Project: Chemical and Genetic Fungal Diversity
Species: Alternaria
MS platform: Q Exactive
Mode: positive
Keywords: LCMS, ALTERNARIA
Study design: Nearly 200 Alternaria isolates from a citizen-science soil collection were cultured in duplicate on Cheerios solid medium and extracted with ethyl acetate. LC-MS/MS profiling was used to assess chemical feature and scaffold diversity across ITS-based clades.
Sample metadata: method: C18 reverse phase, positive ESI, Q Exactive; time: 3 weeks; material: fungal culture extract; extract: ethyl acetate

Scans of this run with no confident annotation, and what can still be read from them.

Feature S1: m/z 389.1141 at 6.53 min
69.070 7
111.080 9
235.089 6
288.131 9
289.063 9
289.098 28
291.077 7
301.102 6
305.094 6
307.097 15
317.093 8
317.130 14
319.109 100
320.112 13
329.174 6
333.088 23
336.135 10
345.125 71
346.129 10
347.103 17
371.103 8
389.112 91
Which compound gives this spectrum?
Losses from the precursor: C2H2O to 347.103, CO2 to 345.125. Tentative formulas, best first: C21H22ClO5+ (score 0.61, explains 84%). Under C21H22ClO5+: fragments: 371.103 C21H20ClO4+, 347.103 C19H20ClO4+, 345.125 C20H22ClO3+, 333.088 C18H18ClO4+, 319.109 C18H20ClO3+, 317.130 C19H22ClO2+, 317.093 C18H18ClO3+, 307.097 C19H15O4+, 305.094 C17H18ClO3+, 291.077 C16H16ClO3+, 289.098 C17H18ClO2+, 289.063 C16H14ClO3+, 235.089 C14H16ClO+, 111.080 C7H11O+, 69.070 C5H9+. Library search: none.

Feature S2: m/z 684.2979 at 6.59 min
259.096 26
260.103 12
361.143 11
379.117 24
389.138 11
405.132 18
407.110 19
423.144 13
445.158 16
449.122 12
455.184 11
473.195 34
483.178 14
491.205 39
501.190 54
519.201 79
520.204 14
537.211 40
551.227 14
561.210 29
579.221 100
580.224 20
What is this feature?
No confident formula. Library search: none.

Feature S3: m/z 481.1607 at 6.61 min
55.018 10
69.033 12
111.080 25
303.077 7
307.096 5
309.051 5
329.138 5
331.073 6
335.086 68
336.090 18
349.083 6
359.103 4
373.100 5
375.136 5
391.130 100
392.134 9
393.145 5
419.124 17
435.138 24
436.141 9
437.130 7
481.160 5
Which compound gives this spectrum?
Small ions: 111.080 C7H11O+, 69.033 C4H5O+, 55.018 C3H3O+. No confident formula. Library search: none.

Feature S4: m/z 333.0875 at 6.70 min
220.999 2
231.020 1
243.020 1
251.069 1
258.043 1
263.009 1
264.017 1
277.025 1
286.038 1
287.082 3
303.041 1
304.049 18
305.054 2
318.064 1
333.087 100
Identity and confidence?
Likely metal adduct ion.

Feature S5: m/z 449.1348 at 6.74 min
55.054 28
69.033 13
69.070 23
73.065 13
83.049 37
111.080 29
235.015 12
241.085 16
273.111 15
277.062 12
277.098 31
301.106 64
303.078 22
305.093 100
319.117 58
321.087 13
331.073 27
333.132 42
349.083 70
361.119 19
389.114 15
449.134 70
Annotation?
Losses from the precursor: C2H4O2 to 389.114, C6H10O4 to 303.078. Small ions: 111.080 C7H11O+, 83.049 C5H7O+, 73.065 C4H9O+, 69.070 C5H9+, 69.033 C4H5O+, 55.054 C4H7+. Tentative formulas, best first: C22H26O8P+ (score 0.28, explains 100%); C23H26ClO7+ (score 0.12, explains 100%). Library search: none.

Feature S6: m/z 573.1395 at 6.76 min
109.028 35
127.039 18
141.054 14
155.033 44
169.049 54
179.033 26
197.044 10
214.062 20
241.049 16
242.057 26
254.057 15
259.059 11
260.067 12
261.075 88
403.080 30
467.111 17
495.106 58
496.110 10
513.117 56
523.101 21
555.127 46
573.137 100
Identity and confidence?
Tentatively Xanthoquinodin A1, COC(=O)C12Oc3cc4c(c(O)c3C(O)=C1C(=O)CCC2O)C1C=CC2(C4)C(=O)c3cc(C)cc(O)c3C(O)=C2C1=O or a related isomer (C31H24O11, [M+H]+).
Peaks: m/z 109.028 C6H5O2+ | m/z 127.039 C6H7O3+ | m/z 141.054 C7H9O3+ | m/z 155.033 C7H7O4+ | m/z 169.049 C8H9O4+ | m/z 179.033 C9H7O4+ | m/z 197.044 C9H9O5+ | m/z 214.062 C13H10O3+• | m/z 241.049 C14H9O4+ | m/z 242.057 C14H10O4+• | m/z 254.057 C15H10O4+• | m/z 259.059 C14H11O5+ | m/z 260.067 C14H12O5+• | m/z 261.075 C14H13O5+ | m/z 403.080 C23H15O7+ (C8H10O4 lost) | m/z 467.111 C28H19O7+ (C3H6O4 lost) | m/z 495.106 C29H19O8+ (C2H6O3 lost) | m/z 513.117 C29H21O9+ (C2H4O2 lost) | m/z 523.101 C30H19O9+ (CH6O2 lost) | m/z 555.127 C31H23O10+ (H2O lost) | m/z 573.137 C31H25O11+ precursor

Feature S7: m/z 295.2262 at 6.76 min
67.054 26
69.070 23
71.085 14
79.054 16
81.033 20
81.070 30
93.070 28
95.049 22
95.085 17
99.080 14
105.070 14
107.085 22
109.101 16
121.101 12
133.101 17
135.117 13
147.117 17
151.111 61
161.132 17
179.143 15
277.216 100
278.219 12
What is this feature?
Tentatively the lipid FA 18:3;O (C18H30O3, [M+H]+).
Peaks: m/z 67.054 C5H7+ | m/z 69.070 C5H9+ | m/z 71.085 C5H11+ | m/z 79.054 C6H7+ | m/z 81.033 C5H5O+ | m/z 81.070 C6H9+ | m/z 93.070 C7H9+ | m/z 95.049 C6H7O+ | m/z 95.085 C7H11+ | m/z 99.080 C6H11O+ (C12H20O2 lost) | m/z 105.070 C8H9+ (C10H22O3 lost) | m/z 107.085 C8H11+ (C10H20O3 lost) | m/z 109.101 C8H13+ (C10H18O3 lost) | m/z 121.101 C9H13+ (C9H18O3 lost) | m/z 133.101 C10H13+ (C8H18O3 lost) | m/z 135.117 C10H15+ (C8H16O3 lost) | m/z 147.117 C11H15+ (C7H16O3 lost) | m/z 151.111 C10H15O+ (C8H16O2 lost) | m/z 161.132 C12H17+ (C6H14O3 lost) | m/z 179.143 C12H19O+ (C6H12O2 lost) | m/z 277.216 C18H29O2+ (H2O lost)

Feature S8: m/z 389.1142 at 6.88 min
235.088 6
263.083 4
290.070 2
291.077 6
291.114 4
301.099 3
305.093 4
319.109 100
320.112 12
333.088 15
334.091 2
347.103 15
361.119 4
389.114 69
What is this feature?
Likely metal adduct ion.

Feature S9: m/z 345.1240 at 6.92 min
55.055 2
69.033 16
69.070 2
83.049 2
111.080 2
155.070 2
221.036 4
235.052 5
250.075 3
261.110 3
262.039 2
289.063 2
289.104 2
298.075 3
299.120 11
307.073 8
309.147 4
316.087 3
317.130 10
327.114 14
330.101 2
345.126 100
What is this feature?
Losses from the precursor: H2O to 327.114, CO to 317.130, CH2O2 to 299.120. Tentative formulas, best first: C19H22O4P+ (score 0.58, explains 73%); C20H22ClO3+ (score 0.41, explains 81%). Under C19H22O4P+: assigned ions: 327.114 C19H20O3P+, 317.130 C18H22O3P+, 235.052 C12H12O3P+, 221.036 C11H10O3P+, 111.080 C7H11O+, 83.049 C5H7O+, 69.070 C5H9+, 69.033 C4H5O+, 55.055 C4H7+. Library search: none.

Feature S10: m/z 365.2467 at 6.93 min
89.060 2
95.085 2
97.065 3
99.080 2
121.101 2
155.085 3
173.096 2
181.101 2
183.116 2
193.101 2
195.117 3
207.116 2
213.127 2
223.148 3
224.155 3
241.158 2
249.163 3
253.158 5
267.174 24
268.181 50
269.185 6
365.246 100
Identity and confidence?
Best ion formula, uncertain: C25H33O2+.
Peaks: m/z 95.085 C7H11+ | m/z 97.065 C6H9O+ | m/z 121.101 C9H13+ | m/z 155.085 C12H11+ | m/z 173.096 C12H13O+ (C13H20O lost) | m/z 181.101 C14H13+ (C11H20O2 lost) | m/z 183.116 C14H15+ (C11H18O2 lost) | m/z 193.101 C15H13+ (C10H20O2 lost) | m/z 195.117 C15H15+ (C10H18O2 lost) | m/z 207.116 C16H15+ (C9H18O2 lost) | m/z 223.148 C17H19+ (C8H14O2 lost) | m/z 241.158 C17H21O+ (C8H12O lost) | m/z 249.163 C19H21+ (C6H12O2 lost) | m/z 253.158 C18H21O+ (C7H12O lost) | m/z 267.174 C19H23O+ (C6H10O lost) | m/z 268.181 C19H24O+• | m/z 365.246 C25H33O2+ precursor

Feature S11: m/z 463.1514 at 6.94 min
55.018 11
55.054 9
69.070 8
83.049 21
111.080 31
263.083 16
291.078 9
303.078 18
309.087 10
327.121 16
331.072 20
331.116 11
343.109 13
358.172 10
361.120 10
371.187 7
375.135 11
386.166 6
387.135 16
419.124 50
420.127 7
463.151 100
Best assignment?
Best ion formula, uncertain: C24H28ClO7+.
Peaks: m/z 55.018 C3H3O+ | m/z 55.054 C4H7+ | m/z 69.070 C5H9+ | m/z 83.049 C5H7O+ | m/z 111.080 C7H11O+ | m/z 263.083 C15H16ClO2+ | m/z 291.078 C16H16ClO3+ (C8H12O4 lost) | m/z 303.078 C17H16ClO3+ (C7H12O4 lost) | m/z 309.087 C16H18ClO4+ (C8H10O3 lost) | m/z 327.121 C19H19O5+ (C5H9ClO2 lost) | m/z 331.072 C18H16ClO4+ (C6H12O3 lost) | m/z 331.116 C18H19O6+ (C6H9ClO lost) | m/z 343.109 C20H20ClO3+ (C4H8O4 lost) | m/z 361.120 C20H22ClO4+ (C4H6O3 lost) | m/z 375.135 C21H24ClO4+ (C3H4O3 lost) | m/z 387.135 C22H24ClO4+ (C2H4O3 lost) | m/z 419.124 C22H24ClO6+ (C2H4O lost) | m/z 463.151 C24H28ClO7+ precursor

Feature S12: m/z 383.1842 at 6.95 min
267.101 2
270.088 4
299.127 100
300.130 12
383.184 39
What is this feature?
C23H27O5+; most likely C23H26O5 as [M+H]+. No structure assigned.
Peaks: m/z 299.127 C18H19O4+ (C5H8O lost) | m/z 383.184 C23H27O5+ precursor

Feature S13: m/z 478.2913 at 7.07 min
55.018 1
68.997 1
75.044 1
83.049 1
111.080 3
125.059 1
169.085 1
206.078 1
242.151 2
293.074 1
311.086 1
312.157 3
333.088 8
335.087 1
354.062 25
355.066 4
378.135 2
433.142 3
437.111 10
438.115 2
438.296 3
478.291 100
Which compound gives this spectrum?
The ion is C28H41NNaO4+. Another ion of the same compound would help confirm this.

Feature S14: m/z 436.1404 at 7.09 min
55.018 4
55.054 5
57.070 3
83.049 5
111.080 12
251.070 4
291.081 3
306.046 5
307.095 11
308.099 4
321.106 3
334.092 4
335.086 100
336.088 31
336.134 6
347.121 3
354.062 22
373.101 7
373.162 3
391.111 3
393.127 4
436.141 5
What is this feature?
Small ions: 111.080 C7H11O+, 83.049 C5H7O+. No confident formula. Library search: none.

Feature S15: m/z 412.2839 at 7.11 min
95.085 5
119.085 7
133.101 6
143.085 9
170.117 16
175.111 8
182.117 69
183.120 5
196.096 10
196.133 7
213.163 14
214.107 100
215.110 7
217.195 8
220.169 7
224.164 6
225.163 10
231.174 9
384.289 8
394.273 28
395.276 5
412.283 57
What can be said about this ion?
The ion is C26H38NO3+. Class: Prenol lipids.
Peaks: m/z 95.085 C7H11+ | m/z 119.085 C9H11+ | m/z 133.101 C10H13+ | m/z 143.085 C11H11+ | m/z 170.117 C9H16NO2+ | m/z 175.111 C12H15O+ | m/z 182.117 C10H16NO2+ | m/z 196.096 C10H14NO3+ | m/z 196.133 C11H18NO2+ | m/z 213.163 C16H21+ (C10H17NO3 lost) | m/z 217.195 C16H25+ (C10H13NO3 lost) | m/z 220.169 C14H22NO+ (C12H16O2 lost) | m/z 224.164 C13H22NO2+ (C13H16O lost) | m/z 225.163 C17H21+ (C9H17NO3 lost) | m/z 231.174 C16H23O+ (C10H15NO2 lost) | m/z 384.289 C25H38NO2+ (CO lost) | m/z 394.273 C26H36NO2+ (H2O lost) | m/z 412.283 C26H38NO3+ precursor
